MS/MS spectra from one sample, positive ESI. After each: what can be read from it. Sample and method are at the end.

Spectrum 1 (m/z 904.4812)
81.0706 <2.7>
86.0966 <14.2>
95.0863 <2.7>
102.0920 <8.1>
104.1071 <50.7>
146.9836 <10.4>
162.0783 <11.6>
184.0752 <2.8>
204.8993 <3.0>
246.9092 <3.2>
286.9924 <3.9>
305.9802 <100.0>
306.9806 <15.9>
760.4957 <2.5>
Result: Fragments with one fitting formula: 104.1071 C5H14NO+, 102.0920 C5H12NO+, 86.0966 C5H12N+. Possible markers: 104.1071 (choline). Retention 318 s.

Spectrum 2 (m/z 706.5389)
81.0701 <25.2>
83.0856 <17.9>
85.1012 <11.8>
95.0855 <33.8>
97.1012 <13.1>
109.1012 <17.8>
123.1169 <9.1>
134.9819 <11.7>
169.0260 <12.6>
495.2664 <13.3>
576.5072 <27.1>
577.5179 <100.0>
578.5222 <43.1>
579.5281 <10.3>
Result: Tentative composition C38H77NO8P+. The call may need more than this one scan. Retention 408 s.
Peaks:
81.0701 C6H9+
83.0856 C6H11+
85.1012 C6H13+
95.0855 C7H11+
97.1012 C7H13+
109.1012 C8H13+
123.1169 C9H15+
169.0260 C4H10O5P+
577.5179 C37H69O4+

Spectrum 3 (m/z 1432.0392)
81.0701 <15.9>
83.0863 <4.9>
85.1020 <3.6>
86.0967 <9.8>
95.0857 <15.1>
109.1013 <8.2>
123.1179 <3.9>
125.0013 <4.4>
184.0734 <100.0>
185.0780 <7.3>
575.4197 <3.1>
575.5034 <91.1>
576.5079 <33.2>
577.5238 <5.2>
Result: Likely the lipid PE 34:2 (C39H74NO8P, [2M+H]+). Another ion of the same compound would help confirm this. Retention 338 s.
Peaks:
81.0701 C6H9+
83.0863 C6H11+
86.0967 C5H12N+
95.0857 C7H11+
109.1013 C8H13+
184.0734 C5H15NO4P+

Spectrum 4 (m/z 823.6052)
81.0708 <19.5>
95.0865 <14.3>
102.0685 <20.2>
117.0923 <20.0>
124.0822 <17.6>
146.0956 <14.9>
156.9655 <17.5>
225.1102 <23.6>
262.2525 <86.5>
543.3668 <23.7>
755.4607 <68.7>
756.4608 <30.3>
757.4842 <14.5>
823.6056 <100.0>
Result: Fragments with one fitting formula: 95.0865 C7H11+, 81.0708 C6H9+. Retention 383 s.

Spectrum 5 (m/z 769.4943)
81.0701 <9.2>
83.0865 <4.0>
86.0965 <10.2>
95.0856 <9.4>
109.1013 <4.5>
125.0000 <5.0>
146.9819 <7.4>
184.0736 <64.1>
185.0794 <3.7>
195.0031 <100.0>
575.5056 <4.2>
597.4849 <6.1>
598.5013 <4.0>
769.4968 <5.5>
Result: Fragments with one fitting formula: 95.0856 C7H11+, 86.0965 C5H12N+, 81.0701 C6H9+. Retention 315 s.

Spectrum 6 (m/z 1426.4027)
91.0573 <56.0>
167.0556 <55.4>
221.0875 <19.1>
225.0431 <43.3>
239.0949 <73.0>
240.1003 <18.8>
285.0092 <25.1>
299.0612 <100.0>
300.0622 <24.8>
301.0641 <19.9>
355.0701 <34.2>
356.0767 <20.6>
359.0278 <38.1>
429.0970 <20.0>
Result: Reads as siloxane background ion. Retention 419 s.

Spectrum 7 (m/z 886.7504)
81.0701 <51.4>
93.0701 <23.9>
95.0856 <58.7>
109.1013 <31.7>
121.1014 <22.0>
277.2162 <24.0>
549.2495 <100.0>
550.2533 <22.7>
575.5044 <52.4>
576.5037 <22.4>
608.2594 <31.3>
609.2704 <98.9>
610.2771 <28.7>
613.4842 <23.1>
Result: Tentative composition C55H100NO7+. The call may need more than this one scan. Retention 370 s.

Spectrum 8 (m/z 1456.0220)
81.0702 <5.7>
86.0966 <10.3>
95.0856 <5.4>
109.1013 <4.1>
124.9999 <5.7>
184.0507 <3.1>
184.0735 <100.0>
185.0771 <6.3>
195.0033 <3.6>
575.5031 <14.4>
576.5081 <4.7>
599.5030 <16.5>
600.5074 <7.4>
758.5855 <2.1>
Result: Fragments with one fitting formula: 95.0856 C7H11+, 86.0966 C5H12N+, 81.0702 C6H9+. Retention 339 s.

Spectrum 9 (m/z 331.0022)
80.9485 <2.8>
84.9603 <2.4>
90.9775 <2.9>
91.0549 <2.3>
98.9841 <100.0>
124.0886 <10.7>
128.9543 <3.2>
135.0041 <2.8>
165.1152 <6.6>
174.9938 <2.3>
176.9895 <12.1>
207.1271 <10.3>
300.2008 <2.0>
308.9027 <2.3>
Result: Reads as inorganic or metal-containing ion. Retention 278 s.

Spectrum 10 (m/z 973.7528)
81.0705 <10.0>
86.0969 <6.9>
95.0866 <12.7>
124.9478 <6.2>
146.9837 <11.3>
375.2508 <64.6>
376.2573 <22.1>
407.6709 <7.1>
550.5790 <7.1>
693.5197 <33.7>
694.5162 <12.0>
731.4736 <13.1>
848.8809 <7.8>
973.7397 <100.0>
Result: Fragments with one fitting formula: 95.0866 C7H11+, 86.0969 C5H12N+, 81.0705 C6H9+. Retention 405 s.

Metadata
Organism or sample type: Zea mays with Bacillus subtilis
MS platform: Q-Exactive
Preparation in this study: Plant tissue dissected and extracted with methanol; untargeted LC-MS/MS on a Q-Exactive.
Material: corn plant tissue
Treatment: Bacillus subtilis inoculation
Extract: methanol
Data set: Corn-Bacillus Interaction V
Tags: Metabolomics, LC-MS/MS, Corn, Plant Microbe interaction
